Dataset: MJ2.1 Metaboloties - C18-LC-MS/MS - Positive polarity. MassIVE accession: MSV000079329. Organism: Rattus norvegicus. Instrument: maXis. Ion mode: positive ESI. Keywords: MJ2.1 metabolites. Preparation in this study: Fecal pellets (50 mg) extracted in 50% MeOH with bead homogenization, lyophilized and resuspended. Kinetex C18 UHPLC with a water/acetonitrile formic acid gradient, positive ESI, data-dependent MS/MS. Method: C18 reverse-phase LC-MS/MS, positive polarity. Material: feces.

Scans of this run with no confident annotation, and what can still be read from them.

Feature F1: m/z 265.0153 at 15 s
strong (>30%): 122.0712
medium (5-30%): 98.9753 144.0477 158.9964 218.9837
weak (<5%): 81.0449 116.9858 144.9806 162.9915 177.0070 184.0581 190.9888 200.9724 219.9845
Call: Tentative formulas, best first: C6H10N4O4PS+ (score 0.11, explains 57%).

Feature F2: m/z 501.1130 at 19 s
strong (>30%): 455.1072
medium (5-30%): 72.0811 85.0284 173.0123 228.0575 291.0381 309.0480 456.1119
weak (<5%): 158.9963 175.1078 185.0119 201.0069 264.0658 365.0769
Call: Reads as metal adduct ion.

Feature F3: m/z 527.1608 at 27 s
strong (>30%): 159.0277 [C5H4N4NaO+]
medium (5-30%): 246.1338 [C11H20NO5+] 275.0749 [C10H12N4NaO4+]
weak (<5%): 69.0338 73.0288 [C3H5O2+] 84.0808 85.0285 111.0442 152.0570 160.0316 200.1285 228.1239 493.9690 510.2183
Call: Best ion formula, uncertain: C20H24N8NaO8+.
Chance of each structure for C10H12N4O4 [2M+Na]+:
  Deoxyinosine, O=c1[nH]cnc2c1ncn2C1CC(O)C(CO)O1 (30%)
  not listed (70%)

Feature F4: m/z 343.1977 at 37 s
strong (>30%): 70.0654 [C4H8N+] 86.0965 [C5H12N+] 116.0706 [C5H10NO2+]
medium (5-30%): 72.0810 [C4H10N+] 84.0810 [C5H10N+] 85.0284 [C4H5O2+] 105.0336 [C7H5O+] 110.0712 [C5H8N3+] 129.1021 [C6H13N2O+] 163.0750 [C10H11O2+] 183.1127 [C9H15N2O2+] 196.0601 [C9H10NO4+] 228.1347 [C10H18N3O3+] 231.0976 [C9H15N2O5+]
Call: Best ion formula, uncertain: C15H27N4O5+. Another ion of the same compound would help confirm this.

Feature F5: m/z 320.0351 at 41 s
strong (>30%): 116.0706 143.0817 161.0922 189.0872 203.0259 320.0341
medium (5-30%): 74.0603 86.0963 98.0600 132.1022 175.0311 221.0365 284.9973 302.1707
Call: By mass alone: 116.0706 C5H10NO2+, 98.0600 C5H8NO+, 86.0963 C5H12N+, 74.0603 C3H8NO+. Commonly read as 86.0963 (leucine or isoleucine immonium), though other structures fit.

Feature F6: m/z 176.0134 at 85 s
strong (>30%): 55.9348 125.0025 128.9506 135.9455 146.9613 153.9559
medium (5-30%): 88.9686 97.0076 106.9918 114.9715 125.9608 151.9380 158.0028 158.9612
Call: Reads as inorganic or metal-containing ion. This scan alone may not settle the call.

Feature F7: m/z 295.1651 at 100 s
strong (>30%): 136.0757 [C8H10NO+]
medium (5-30%): 86.0965 [C5H12N+] 206.1179 [C12H16NO2+] 278.1743
weak (<5%): 73.8736 73.9918 119.0492 [C8H7O+] 238.2602
Call: Likely H-Tyr-Ile-OH, CCC(C)C(NC(=O)C(N)Cc1ccc(O)cc1)C(=O)O or a close isomer (C15H22N2O4, [M+H]+).
Chance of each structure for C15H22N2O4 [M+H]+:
  H-Tyr-Ile-OH, CCC(C)C(NC(=O)C(N)Cc1ccc(O)cc1)C(=O)O (8%)
  H-Tyr-Leu-OH, CC(C)CC(NC(=O)C(N)Cc1ccc(O)cc1)C(=O)O (8%)
  not listed (84%)

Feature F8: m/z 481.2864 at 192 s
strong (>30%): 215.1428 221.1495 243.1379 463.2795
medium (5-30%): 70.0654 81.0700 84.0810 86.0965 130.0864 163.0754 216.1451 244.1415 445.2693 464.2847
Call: By mass alone: 130.0864 C6H12NO2+, 86.0965 C5H12N+, 84.0810 C5H10N+, 81.0700 C6H9+, 70.0654 C4H8N+. Commonly read as 86.0965 (leucine or isoleucine immonium), 84.0810 (lysine or pipecolate immonium), though other structures fit. Tentative formulas, best first: C23H42N2NaO7+ (score 0.41, explains 89%).

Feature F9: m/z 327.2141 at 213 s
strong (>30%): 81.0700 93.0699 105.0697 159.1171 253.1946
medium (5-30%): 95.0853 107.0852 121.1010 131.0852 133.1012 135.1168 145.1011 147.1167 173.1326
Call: By mass alone: 173.1326 C13H17+, 159.1171 C12H15+, 147.1167 C11H15+, 145.1011 C11H13+, 135.1168 C10H15+, 133.1012 C10H13+, 131.0852 C10H11+, 121.1010 C9H13+, 107.0852 C8H11+, 105.0697 C8H9+, 95.0853 C7H11+, 93.0699 C7H9+, 81.0700 C6H9+. Tentative formulas, best first: C22H31S+ (score 0.25, explains 93%).

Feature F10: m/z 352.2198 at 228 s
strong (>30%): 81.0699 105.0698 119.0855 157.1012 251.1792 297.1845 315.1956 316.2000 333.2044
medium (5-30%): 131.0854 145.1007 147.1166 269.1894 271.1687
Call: Best ion formula, uncertain: C20H31O5+. The selected precursor is its M+1 isotope peak.

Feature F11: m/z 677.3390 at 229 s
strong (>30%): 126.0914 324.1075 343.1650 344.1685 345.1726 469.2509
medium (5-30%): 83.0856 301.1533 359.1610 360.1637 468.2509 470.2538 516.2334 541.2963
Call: By mass alone: 126.0914 C7H12NO+, 83.0856 C6H11+.

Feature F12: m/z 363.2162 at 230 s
strong (>30%): 105.0699 [C8H9+] 157.1011 [C12H13+] 327.1939 333.2057 [C20H29O4+] 345.2063 [C21H29O4+] 363.2167 [precursor]
medium (5-30%): 81.0700 [C6H9+] 107.0856 [C8H11+] 131.0859 [C10H11+] 145.1010 [C11H13+] 147.1172 [C11H15+] 151.0755 [C9H11O2+] 281.1889 [C20H25O+] 315.1939
Call: Ion C21H31O5+, likely [M+H]+ of C21H30O5; structure open.
Chance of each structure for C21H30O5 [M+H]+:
  5beta-Dihydroaldosterone, CC12CCC(=O)CC1CCC1C2C(O)CC2(C=O)C(C(=O)CO)CCC12 (6%)
  CC12CC(=O)C(O)C=C1CCC1C2CCC2(C)C1CCC2(O)C(=O)CO (4%)
  CC12CCC(=O)C=C1CCC1C2C(O)CC2(C)C(C(O)C(=O)O)CCC12 (3%)
  not listed (87%)

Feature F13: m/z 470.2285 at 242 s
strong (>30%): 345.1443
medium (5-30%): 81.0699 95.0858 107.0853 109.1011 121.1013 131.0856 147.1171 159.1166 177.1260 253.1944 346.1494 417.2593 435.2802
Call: By mass alone: 159.1166 C12H15+, 147.1171 C11H15+, 131.0856 C10H11+, 121.1013 C9H13+, 109.1011 C8H13+, 107.0853 C8H11+, 95.0858 C7H11+, 81.0699 C6H9+. Tentative formulas, best first: C25H32N3O6+ (score 0.39, explains 85%).

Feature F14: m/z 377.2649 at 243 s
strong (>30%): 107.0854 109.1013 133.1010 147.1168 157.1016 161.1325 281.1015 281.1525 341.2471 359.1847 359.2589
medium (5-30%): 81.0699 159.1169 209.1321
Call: By mass alone: 161.1325 C12H17+, 159.1169 C12H15+, 157.1016 C12H13+, 147.1168 C11H15+, 133.1010 C10H13+, 109.1013 C8H13+, 107.0854 C8H11+, 81.0699 C6H9+.

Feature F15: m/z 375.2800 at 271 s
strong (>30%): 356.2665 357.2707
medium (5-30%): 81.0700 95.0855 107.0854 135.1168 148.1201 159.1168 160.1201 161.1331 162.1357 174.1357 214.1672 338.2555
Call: By mass alone: 159.1168 C12H15+, 135.1168 C10H15+, 107.0854 C8H11+, 95.0855 C7H11+, 81.0700 C6H9+.

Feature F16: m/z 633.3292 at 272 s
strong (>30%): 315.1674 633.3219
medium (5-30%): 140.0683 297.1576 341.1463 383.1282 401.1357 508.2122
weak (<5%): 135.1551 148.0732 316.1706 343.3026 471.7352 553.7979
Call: Tentative formulas, best first: C38H46N2NaO5+ (score 0.11, explains 83%).

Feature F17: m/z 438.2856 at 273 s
strong (>30%): 95.0853 [C7H11+] 109.1011 [C8H13+] 121.1012 [C9H13+] 133.1011 [C10H13+] 159.1167 [C12H15+] 349.2156 [C24H29O2+] 367.2270 [C24H31O3+] 385.2366 [C24H33O4+] 403.2453
medium (5-30%): 75.0264 81.0699 [C6H9+] 147.1166 [C11H15+] 157.1006 [C12H13+] 177.0911 [C11H13O2+]
Call: Best ion formula, uncertain: C24H40NO6+.

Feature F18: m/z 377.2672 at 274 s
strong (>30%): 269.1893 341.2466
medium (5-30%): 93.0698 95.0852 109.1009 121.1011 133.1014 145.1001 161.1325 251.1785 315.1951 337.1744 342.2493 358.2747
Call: Precursor loses 2 H2O to 341.2466. By mass alone: 161.1325 C12H17+, 133.1014 C10H13+, 121.1011 C9H13+, 109.1009 C8H13+, 95.0852 C7H11+, 93.0698 C7H9+. Tentative formulas, best first: C23H37O4+ (score 0.11, explains 59%). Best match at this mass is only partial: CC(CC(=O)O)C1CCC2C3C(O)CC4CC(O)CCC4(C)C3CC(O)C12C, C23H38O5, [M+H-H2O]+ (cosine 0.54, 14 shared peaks).

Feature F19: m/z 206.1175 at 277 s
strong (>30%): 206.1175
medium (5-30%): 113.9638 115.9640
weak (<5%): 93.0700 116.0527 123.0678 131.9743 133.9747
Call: Best ion formula, uncertain: C12H16NO2+. Another ion of the same compound would help confirm this.

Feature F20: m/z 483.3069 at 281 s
strong (>30%): 75.0265 95.0856 [C7H11+] 109.1013 [C8H13+] 411.2880 413.3039 429.3012 [C27H41O4+]
medium (5-30%): 81.0698 [C6H9+] 92.0527 107.0852 [C8H11+] 121.1014 [C9H13+] 145.1006 [C11H13+] 147.1163 [C11H15+] 161.1323 [C12H17+] 428.2945
Call: Best ion formula, uncertain: C28H44NaO5+. Another ion of the same compound would help confirm this.

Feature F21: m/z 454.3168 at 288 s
strong (>30%): 95.0856 [C7H11+] 107.0853 [C8H11+] 121.1013 [C9H13+] 125.0961 [C8H13O+] 135.1170 [C10H15+] 145.1012 [C11H13+] 147.1171 [C11H15+] 149.1324 [C11H17+] 159.1171 [C12H15+] 161.1325 [C12H17+] 173.1331 [C13H17+] 355.2615 383.2581 [C25H35O3+]
medium (5-30%): 157.1013 [C12H13+]
Call: Best ion formula, uncertain: C25H44NO6+.

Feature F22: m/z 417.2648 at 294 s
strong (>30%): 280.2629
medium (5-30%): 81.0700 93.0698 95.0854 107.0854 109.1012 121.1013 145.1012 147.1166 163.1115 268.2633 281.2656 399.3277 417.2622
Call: By mass alone: 163.1115 C11H15O+, 147.1166 C11H15+, 145.1012 C11H13+, 121.1013 C9H13+, 109.1012 C8H13+, 107.0854 C8H11+, 95.0854 C7H11+, 93.0698 C7H9+, 81.0700 C6H9+.

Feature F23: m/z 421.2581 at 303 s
strong (>30%): 95.0855 [C7H11+] 339.2319 [C23H31O2+] 357.2422 [C23H33O3+]
medium (5-30%): 93.0698 [C7H9+] 139.0751 [C8H11O2+] 159.1168 [C12H15+] 199.1479 [C15H19+] 201.1638 [C15H21+] 293.2250 321.2198 340.2352 358.2465 375.2533 [C23H35O4+] 421.2580 [precursor]
Call: Ion C24H37O6+, likely [M+H]+ of C24H36O6; structure open. Class: Steroids and steroid derivatives.

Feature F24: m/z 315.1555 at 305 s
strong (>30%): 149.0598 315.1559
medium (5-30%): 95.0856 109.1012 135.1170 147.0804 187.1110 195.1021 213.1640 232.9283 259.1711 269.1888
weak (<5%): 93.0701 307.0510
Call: By mass alone: 135.1170 C10H15+, 109.1012 C8H13+, 95.0856 C7H11+, 93.0701 C7H9+.

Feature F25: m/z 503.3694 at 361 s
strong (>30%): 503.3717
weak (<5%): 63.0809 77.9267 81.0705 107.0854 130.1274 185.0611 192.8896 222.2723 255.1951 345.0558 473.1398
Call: Best ion formula, uncertain: C29H52NaO5+. This scan alone may not settle the call.

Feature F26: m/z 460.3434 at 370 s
strong (>30%): 442.3311 [C28H44NO3+] 460.3409 [precursor]
medium (5-30%): 95.0857 [C7H11+] 107.0855 [C8H11+] 109.1010 [C8H13+] 135.1167 [C10H15+] 149.0957 [C10H13O+] 165.0911 [C10H13O2+] 203.1082 443.3366
weak (<5%): 158.8409 159.1167 [C12H15+] 244.1329 [C15H18NO2+] 287.3507
Call: Best ion formula, uncertain: C28H46NO4+. This scan alone may not settle the call.

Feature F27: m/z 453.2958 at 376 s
strong (>30%): 453.2968 [precursor]
medium (5-30%): 67.8961 107.0861 [C8H11+] 117.1349 159.1159 [C12H15+] 191.1067 [C12H15O2+] 244.7880 413.2657 [C24H38NaO4+]
weak (<5%): 51.0319
Call: Best ion formula, uncertain: C27H42NaO4+. Another ion of the same compound would help confirm this.

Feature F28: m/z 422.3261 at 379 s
strong (>30%): 145.1011 [C11H13+] 309.2564 355.2625 [C24H35O2+] 373.2740 [C24H37O3+] 405.3016
medium (5-30%): 107.0851 [C8H11+] 149.1327 [C11H17+] 157.1015 [C12H13+] 201.1646 [C15H21+] 213.1639 [C16H21+] 305.7353 337.2518 [C24H33O+] 369.2784 [C25H37O2+] 384.1765
Call: The ion is C25H44NO4+. Class: Steroids and steroid derivatives.

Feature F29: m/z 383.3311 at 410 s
strong (>30%): 383.3306 [precursor]
medium (5-30%): 81.0700 [C6H9+] 93.0698 [C7H9+] 95.0854 [C7H11+] 105.0702 [C8H9+] 107.0856 [C8H11+] 109.1012 [C8H13+] 121.1010 [C9H13+] 133.1016 [C10H13+] 157.1016 [C12H13+] 159.1172 [C12H15+] 173.1327 [C13H17+] 213.1652 365.3222
Call: The ion is C27H43O+.
